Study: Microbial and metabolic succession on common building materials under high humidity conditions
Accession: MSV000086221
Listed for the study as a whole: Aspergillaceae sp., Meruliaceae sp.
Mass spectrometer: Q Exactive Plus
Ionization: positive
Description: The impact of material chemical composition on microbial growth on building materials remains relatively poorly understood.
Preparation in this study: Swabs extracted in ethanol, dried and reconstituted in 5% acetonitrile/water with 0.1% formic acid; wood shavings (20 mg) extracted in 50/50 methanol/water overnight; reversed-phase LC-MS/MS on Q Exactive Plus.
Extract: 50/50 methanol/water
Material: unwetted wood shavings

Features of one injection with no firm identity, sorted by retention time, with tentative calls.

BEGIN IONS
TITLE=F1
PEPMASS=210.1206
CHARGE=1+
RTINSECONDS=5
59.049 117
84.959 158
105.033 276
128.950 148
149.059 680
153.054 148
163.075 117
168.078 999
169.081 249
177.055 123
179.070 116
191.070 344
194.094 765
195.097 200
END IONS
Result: C12H17O3+; most likely C12H16O3 as [M+H]+. No structure assigned. The selected precursor is its M+1 isotope peak.

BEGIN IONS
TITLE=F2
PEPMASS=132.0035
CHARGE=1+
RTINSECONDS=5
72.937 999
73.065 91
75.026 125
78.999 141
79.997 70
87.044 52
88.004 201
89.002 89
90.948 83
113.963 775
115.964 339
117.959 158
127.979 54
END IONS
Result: Not annotated.

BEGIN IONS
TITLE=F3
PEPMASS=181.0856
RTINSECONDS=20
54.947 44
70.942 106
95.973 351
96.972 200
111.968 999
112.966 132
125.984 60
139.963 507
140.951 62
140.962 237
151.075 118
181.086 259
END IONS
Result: Tentative composition C10H13O3+. Another ion of the same compound would help confirm this. Much of the strong signal is not assigned to this ion.

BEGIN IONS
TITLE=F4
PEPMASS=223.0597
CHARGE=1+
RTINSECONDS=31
97.969 156
113.964 304
141.958 381
149.023 999 C8H5O3+
150.027 47
177.054 95 C10H9O3+
190.026 48
208.037 78
223.060 420 C11H11O5+ precursor
END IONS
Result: C11H11O5+; most likely C11H10O5 as [M+H]+. No structure assigned.
Possible structures for C11H10O5 [M+H]+ (probability): ethyl 2-(1,3-benzodioxol-5-yl)-2-oxoacetate, CCOC(=O)C(=O)c1ccc2c(c1)OCO2 (0.04); 2-(2-oxopropoxycarbonyl)benzoic acid, CC(=O)COC(=O)c1ccccc1C(=O)O (0.04); 2-(oxiran-2-ylmethoxycarbonyl)benzoic acid, O=C(O)c1ccccc1C(=O)OCC1CO1 (0.04); other (0.88)

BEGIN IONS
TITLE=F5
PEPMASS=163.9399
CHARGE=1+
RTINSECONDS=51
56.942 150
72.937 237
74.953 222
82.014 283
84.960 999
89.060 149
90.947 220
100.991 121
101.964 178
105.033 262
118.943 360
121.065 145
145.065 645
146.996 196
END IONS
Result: Unassigned.

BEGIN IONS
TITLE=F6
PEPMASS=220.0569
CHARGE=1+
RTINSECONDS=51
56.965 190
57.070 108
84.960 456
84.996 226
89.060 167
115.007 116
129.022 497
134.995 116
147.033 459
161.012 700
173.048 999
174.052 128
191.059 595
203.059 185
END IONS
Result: Low-mass fragments fit 89.060 C4H9O2+, 57.070 C4H9+. Often a marker: 89.060 (polyethylene glycol unit); isomers are possible.

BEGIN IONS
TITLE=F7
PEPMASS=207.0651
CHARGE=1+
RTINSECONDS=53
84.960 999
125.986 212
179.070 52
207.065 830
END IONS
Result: C11H11O4+; most likely C11H10O4 as [M+H]+. No structure assigned. Much of the strong signal is not assigned to this ion.

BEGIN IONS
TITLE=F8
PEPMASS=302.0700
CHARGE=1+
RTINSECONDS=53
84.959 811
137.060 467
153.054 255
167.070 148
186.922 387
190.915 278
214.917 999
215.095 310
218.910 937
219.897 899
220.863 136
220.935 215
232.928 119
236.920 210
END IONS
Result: Low-mass fragments fit 167.070 C9H11O3+, 153.054 C8H9O3+, 137.060 C8H9O2+.

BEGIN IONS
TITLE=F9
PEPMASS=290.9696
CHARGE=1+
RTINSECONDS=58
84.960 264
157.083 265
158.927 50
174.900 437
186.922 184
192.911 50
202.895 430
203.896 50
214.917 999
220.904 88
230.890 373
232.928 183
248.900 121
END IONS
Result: Reads as inorganic or metal-containing ion.

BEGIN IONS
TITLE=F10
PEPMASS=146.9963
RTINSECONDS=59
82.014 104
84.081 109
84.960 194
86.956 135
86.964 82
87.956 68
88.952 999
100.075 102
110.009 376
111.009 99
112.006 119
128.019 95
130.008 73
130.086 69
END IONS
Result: Unassigned.

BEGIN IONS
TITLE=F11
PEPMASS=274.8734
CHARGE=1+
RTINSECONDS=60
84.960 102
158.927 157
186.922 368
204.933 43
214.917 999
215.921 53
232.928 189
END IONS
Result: Reads as inorganic or metal-containing ion.

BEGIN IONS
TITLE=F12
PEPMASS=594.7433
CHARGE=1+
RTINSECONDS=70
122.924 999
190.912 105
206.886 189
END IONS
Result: Reads as inorganic or metal-containing ion.

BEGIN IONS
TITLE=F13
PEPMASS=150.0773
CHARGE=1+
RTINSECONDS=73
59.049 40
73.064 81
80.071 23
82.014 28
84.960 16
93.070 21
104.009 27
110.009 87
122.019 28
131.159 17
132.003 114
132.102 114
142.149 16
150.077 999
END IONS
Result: Tentative composition C6H8N5+.

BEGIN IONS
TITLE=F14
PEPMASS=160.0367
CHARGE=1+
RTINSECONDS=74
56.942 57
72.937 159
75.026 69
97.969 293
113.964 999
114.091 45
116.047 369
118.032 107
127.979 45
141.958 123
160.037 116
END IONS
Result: Composition C7H7NNaO2+; not identified further. Another ion of the same compound would help confirm this. Much of the strong signal is not assigned to this ion.

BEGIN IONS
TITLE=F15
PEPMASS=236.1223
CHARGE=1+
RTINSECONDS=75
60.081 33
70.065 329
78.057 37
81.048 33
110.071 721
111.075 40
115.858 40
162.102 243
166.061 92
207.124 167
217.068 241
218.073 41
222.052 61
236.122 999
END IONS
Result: Low-mass fragments fit 162.102 C9H12N3+, 110.071 C5H8N3+, 70.065 C4H8N+. Often a marker: 110.071 (histidine immonium), 70.065 (proline immonium); isomers are possible.
